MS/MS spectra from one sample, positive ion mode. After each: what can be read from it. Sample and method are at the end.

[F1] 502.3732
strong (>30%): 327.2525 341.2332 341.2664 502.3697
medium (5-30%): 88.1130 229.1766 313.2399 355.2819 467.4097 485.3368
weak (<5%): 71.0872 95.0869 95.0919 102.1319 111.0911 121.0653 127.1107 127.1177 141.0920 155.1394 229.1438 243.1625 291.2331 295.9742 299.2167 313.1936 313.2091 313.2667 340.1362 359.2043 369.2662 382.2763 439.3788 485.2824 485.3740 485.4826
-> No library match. No confident formula. Fragments with one fitting formula: 141.0920 C8H13O2+, 88.1130 C5H14N+. Observed at 527 s.

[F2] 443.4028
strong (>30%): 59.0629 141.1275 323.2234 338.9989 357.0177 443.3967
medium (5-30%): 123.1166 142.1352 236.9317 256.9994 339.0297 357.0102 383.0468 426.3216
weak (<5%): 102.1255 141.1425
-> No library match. No confident formula. Fragments with one fitting formula: 141.1275 C9H17O+, 123.1166 C9H15+. Observed at 388 s.

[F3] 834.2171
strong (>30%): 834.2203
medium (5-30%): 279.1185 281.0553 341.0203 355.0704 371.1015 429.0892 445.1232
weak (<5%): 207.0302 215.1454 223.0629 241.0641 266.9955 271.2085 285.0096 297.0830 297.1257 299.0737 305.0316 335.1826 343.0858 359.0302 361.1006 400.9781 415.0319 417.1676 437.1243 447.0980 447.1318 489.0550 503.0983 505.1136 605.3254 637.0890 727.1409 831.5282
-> Likely siloxane background ion. Observed at 443 s.

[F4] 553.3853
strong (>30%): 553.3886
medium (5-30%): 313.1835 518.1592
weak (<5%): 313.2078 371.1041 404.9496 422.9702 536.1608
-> Tentative composition C33H54NaO5+. Observed at 352 s.

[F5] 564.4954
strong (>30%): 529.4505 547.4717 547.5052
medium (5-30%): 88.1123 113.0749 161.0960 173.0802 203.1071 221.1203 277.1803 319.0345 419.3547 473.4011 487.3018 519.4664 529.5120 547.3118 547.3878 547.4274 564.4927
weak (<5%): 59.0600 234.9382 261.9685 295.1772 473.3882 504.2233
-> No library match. No confident formula. Mass differences fit NH3 to 547.4717. Fragments with one fitting formula: 88.1123 C5H14N+. Observed at 439 s.

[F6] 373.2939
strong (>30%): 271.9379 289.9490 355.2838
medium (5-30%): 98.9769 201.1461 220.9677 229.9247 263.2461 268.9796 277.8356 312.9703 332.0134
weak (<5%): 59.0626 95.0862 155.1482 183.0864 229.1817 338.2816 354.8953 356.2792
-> Tentative composition C21H41O5+. Some main peaks are unassigned, so the spectrum may be mixed. Observed at 578 s.

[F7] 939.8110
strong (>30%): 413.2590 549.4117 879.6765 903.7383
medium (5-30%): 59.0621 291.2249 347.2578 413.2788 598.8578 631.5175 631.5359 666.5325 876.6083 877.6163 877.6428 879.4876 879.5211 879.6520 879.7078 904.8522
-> Ion formula C59H107N2O6+; adduct and structure open. Another ion of the same compound would help confirm this. Observed at 621 s.

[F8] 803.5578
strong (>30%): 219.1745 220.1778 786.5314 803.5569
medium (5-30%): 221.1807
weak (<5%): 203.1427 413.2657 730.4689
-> Tentatively Irganox 3114, CC(C)(C)c1cc(Cn2c(=O)n(Cc3cc(C(C)(C)C)c(O)c(C(C)(C)C)c3)c(=O)n(Cc3cc(C(C)(C)C)c(O)c(C(C)(C)C)c3)c2=O)cc(C(C)(C)C)c1O (C48H69N3O6, [M+NH4]+). What was isolated is the M+2 isotope of that ion. Observed at 345 s.

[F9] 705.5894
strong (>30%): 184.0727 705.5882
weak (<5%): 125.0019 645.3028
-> C39H82N2O6P+; most likely C39H81N2O6P as [M+H]+. No structure assigned. Class: Sphingolipids. Observed at 366 s.
Assigned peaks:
  705.5882 precursor
  184.0727 C5H15NO4P+

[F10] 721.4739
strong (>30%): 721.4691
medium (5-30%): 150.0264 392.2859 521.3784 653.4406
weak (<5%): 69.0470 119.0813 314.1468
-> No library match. Candidate ion formulas, none certain: C36H70N2O10P+ (score 0.09, explains 91%). Fragments with one fitting formula: 119.0813 C4H11N2O2+. Observed at 330 s.

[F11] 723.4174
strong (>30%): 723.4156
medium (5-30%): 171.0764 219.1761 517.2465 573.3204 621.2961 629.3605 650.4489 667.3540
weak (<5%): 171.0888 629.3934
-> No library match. No confident formula. Mass differences fit C4H8 to 667.3540. Fragments with one fitting formula: 171.0764 C7H11N2O3+. Observed at 385 s.

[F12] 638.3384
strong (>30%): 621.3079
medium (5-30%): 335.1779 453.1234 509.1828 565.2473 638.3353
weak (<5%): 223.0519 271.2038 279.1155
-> Tentative composition C33H54NO7P2+. Observed at 406 s.
Structure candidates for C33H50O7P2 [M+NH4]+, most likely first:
  22% CC(C)(C)c1ccc(OP2OCC3(CO2)COP(=O)(Oc2ccc(C(C)(C)C)cc2C(C)(C)C)OC3)c(C(C)(C)C)c1
  78% none of these
Assigned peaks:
  638.3353 precursor
  621.3079 C33H51O7P2+ (loss of NH3)
  565.2473 C29H43O7P2+ (loss of C4H11N)
  453.1234 C21H27O7P2+
  279.1155 C15H20O3P+

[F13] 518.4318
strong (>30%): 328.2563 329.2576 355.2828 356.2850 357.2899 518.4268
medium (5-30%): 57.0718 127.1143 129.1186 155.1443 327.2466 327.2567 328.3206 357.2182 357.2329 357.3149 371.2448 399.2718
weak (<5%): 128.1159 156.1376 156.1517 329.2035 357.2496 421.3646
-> Tentative composition C29H58NO6+. What was isolated is the M+2 isotope of that ion. Observed at 335 s.

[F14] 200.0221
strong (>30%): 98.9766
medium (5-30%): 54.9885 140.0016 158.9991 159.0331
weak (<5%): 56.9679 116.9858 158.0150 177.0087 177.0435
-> Probably not a sample metabolite as such: calcium adduct ion, CaC6H10NO4+. Observed at 477 s.

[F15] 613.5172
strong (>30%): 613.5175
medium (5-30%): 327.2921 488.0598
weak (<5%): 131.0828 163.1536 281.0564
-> Tentative composition C35H69N2O6+. Another ion of the same compound would help confirm this. Observed at 342 s.
Assigned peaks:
  613.5175 precursor
  327.2921 C23H37N+•

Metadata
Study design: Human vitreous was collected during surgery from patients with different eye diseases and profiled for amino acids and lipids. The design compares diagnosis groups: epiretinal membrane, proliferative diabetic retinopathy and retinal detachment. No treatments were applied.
Run type: pooled QC
Method: positive mode
Title: Metabolomics Workbench ST000699 - GNPS - Human vitreous amino acid & lipid analysis
Accession: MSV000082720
